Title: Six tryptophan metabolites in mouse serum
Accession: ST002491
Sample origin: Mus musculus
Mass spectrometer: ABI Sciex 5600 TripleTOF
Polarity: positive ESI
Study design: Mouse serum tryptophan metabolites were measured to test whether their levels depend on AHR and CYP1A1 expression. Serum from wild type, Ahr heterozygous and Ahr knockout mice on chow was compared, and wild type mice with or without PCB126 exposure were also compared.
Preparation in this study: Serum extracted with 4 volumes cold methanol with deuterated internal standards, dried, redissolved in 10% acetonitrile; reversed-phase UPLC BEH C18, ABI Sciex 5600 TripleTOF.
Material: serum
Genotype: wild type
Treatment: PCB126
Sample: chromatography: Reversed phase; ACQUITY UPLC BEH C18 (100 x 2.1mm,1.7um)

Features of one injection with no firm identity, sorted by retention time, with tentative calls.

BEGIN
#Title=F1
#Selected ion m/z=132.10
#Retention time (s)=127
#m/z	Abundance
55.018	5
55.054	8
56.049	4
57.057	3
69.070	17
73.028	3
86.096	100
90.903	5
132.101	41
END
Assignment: Formula: undetermined. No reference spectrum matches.

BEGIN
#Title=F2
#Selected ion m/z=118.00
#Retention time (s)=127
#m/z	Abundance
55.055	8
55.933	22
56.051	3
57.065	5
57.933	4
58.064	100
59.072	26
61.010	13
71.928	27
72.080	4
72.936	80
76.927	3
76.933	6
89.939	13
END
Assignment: Reads as inorganic or metal-containing ion.

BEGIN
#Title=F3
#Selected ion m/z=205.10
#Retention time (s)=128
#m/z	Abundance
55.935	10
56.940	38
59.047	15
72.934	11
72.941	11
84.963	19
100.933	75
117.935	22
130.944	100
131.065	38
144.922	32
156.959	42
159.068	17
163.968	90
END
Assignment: Reads as inorganic or metal-containing ion. This scan alone may not settle the call.

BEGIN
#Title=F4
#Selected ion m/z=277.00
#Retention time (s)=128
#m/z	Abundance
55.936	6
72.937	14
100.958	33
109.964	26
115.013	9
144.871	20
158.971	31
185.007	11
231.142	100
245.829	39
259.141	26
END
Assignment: Reads as inorganic or metal-containing ion. This scan alone may not settle the call.

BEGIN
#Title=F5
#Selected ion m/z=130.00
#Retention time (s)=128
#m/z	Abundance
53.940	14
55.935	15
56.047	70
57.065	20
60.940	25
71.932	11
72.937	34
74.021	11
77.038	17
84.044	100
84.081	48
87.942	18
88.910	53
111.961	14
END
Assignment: Reads as inorganic or metal-containing ion. This scan alone may not settle the call.

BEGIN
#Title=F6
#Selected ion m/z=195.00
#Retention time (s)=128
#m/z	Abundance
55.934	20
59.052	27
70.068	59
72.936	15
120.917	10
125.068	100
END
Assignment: Reads as inorganic or metal-containing ion. This scan alone may not settle the call.

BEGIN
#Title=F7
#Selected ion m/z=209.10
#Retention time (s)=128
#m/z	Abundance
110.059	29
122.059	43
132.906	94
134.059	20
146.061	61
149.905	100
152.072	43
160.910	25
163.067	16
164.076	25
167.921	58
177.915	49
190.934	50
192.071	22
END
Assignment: Reads as inorganic or metal-containing ion.

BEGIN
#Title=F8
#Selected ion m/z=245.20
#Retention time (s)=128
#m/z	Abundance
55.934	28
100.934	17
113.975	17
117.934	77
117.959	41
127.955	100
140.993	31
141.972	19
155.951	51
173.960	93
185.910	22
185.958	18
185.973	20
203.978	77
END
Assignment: Reads as inorganic or metal-containing ion. This scan alone may not settle the call.

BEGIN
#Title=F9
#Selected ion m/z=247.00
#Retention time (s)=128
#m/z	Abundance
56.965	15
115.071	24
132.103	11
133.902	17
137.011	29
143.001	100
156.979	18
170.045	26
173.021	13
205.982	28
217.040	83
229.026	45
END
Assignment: Reads as inorganic or metal-containing ion. This scan alone may not settle the call.

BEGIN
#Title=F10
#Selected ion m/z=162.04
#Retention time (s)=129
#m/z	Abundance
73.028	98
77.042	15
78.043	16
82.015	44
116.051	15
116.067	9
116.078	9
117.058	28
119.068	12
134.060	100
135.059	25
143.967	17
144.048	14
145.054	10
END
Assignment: Formula: undetermined. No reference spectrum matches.

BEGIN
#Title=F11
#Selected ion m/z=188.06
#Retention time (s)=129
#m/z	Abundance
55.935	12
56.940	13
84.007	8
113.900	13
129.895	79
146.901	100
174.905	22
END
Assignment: Reads as inorganic or metal-containing ion.

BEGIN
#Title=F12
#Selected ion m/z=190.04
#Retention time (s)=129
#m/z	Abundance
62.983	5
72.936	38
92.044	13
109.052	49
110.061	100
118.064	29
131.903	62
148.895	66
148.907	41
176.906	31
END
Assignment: Reads as inorganic or metal-containing ion. This scan alone may not settle the call.

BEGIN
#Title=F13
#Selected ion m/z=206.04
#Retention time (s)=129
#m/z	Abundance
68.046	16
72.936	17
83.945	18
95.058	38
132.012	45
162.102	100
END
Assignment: Reads as inorganic or metal-containing ion. This scan alone may not settle the call.

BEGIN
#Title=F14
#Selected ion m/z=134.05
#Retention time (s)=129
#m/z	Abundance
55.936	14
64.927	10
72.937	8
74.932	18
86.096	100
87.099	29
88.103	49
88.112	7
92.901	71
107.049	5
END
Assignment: Reads as inorganic or metal-containing ion. This scan alone may not settle the call.

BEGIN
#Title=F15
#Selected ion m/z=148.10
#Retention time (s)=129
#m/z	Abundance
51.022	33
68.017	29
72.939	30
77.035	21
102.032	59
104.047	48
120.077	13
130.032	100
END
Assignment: Reads as inorganic or metal-containing ion. This scan alone may not settle the call.

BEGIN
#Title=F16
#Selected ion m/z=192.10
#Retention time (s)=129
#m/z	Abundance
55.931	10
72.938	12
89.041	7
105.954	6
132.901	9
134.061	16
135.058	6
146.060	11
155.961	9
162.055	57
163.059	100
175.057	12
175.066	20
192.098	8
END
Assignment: Reads as inorganic or metal-containing ion. This scan alone may not settle the call.

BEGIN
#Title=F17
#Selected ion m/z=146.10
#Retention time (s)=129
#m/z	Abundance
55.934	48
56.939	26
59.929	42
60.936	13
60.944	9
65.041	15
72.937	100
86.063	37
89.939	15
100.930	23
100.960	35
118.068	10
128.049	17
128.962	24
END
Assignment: Reads as inorganic or metal-containing ion. This scan alone may not settle the call.

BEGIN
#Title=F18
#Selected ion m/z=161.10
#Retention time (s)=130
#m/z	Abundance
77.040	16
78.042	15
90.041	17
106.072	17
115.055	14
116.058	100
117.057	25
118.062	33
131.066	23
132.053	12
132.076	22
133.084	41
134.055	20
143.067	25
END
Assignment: Reads as inorganic or metal-containing ion. This scan alone may not settle the call.

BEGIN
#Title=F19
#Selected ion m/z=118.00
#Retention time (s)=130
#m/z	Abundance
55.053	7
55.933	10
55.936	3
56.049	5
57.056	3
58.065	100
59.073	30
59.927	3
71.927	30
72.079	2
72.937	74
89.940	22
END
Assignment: Reads as inorganic or metal-containing ion.

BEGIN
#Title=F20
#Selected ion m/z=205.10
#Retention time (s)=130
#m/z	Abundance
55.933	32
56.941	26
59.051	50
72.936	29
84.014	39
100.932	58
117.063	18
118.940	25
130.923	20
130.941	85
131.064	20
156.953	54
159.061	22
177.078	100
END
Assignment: Reads as inorganic or metal-containing ion. This scan alone may not settle the call.

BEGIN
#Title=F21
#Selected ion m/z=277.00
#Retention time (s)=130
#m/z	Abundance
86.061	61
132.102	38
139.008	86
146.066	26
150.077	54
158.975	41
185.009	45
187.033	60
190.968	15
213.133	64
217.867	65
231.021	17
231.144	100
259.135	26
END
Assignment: Reads as inorganic or metal-containing ion. This scan alone may not settle the call.

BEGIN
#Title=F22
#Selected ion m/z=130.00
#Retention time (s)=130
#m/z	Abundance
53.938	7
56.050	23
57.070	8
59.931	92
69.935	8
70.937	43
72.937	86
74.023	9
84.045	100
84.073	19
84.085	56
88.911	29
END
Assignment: Reads as inorganic or metal-containing ion. This scan alone may not settle the call.

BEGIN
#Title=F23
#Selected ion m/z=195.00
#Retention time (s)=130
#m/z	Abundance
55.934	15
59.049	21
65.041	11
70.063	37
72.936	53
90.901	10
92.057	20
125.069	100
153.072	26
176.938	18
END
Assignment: Reads as inorganic or metal-containing ion. This scan alone may not settle the call.

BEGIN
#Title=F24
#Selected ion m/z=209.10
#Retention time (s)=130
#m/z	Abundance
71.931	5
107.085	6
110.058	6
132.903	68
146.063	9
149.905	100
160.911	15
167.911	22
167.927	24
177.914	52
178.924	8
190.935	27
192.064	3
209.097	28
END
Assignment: Reads as inorganic or metal-containing ion.

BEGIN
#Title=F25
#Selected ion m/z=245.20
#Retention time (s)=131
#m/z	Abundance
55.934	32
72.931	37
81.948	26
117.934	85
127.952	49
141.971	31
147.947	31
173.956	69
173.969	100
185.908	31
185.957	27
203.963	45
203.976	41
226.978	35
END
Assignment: Reads as inorganic or metal-containing ion.

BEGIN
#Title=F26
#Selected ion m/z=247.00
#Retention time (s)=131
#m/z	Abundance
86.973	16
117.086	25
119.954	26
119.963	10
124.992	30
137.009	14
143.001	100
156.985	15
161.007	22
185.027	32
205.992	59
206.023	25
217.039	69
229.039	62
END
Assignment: Reads as inorganic or metal-containing ion. This scan alone may not settle the call.

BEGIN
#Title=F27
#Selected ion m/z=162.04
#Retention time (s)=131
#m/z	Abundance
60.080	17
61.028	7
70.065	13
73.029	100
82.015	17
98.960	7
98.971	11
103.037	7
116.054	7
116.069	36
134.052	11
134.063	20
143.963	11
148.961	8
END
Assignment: Formula: undetermined. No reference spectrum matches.

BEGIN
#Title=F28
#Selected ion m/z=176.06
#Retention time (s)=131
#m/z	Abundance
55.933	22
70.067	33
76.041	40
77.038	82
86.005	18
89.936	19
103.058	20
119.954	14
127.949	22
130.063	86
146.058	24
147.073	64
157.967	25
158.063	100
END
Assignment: Reads as inorganic or metal-containing ion. This scan alone may not settle the call.

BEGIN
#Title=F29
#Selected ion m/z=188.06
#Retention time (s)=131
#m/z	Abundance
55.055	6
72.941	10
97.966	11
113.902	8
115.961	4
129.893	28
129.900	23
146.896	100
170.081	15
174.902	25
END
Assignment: Reads as inorganic or metal-containing ion.
